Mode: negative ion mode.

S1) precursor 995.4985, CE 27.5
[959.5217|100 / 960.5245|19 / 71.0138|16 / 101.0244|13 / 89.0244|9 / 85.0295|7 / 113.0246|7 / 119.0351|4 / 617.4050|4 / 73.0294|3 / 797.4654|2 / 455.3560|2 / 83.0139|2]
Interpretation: By mass alone: 113.0246 C5H5O3-, 101.0244 C4H5O3-, 89.0244 C3H5O3-, 85.0295 C4H5O2-, 71.0138 C3H3O2-. No formula scored well. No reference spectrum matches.

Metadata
Source given for the study: Adiantum capillus-veneris
Instrument: Q Exactive
Data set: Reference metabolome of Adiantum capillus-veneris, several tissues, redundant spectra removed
